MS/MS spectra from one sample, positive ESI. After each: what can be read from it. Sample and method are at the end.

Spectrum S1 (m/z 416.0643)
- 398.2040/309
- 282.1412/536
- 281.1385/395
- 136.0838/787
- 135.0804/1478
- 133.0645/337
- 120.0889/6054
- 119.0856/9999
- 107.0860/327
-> Fragments with one fitting formula: 135.0804 C9H11O+, 119.0856 C9H11+. Retention 44 s.

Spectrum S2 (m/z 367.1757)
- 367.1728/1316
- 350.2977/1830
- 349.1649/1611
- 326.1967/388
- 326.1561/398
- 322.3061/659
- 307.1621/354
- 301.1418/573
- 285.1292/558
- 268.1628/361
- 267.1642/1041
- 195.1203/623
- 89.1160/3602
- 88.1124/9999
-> Precursor loses H2O to 349.1649. Fragments with one fitting formula: 88.1124 C5H14N+. Retention 89 s.

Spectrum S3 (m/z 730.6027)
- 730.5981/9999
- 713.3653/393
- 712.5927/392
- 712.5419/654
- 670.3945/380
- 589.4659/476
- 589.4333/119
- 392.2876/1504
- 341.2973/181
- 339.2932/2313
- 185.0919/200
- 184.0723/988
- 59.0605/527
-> Precursor loses H2O to 712.5927. Fragments with one fitting formula: 59.0605 C2H7N2+. Retention 305 s.

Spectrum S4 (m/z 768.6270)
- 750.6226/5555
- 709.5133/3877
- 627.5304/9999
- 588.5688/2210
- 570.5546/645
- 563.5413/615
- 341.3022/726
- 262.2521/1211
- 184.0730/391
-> Ion formula probably C45H86NO8+. This scan alone may not settle the call. Retention 437 s.

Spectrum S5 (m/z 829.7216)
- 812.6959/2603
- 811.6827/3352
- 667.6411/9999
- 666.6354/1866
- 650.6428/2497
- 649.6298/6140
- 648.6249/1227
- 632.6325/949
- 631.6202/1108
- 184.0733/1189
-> Ion formula probably C48H97N2O8+. Another ion of the same compound would help confirm this. Estimated probability 0.66. Retention 487 s.
Fragment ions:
184.0733 C9H12O4+•
632.6325 C42H82NO2+
648.6249 C42H82NO3+
649.6298 C46H81O+
650.6428 C42H84NO3+
666.6354 C42H84NO4+
667.6411 C46H83O2+
812.6959 C48H94NO8+ (loss of NH3)

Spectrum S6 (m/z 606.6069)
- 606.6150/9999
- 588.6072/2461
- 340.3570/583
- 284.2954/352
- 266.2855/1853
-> Ion formula probably C40H78NO2+. What was isolated is the M+2 isotope of that ion. Retention 518 s.

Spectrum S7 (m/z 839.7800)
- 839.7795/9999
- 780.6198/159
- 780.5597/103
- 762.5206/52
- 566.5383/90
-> Ion formula probably C51H103N2O6+. Another ion of the same compound would help confirm this. Retention 685 s.

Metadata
Sample origin: Mus musculus
Strain: C57BL/6
Material: sciatic nerve
Treatment: high-fat diet plus streptozotocin
Time: 16 weeks of age
Project: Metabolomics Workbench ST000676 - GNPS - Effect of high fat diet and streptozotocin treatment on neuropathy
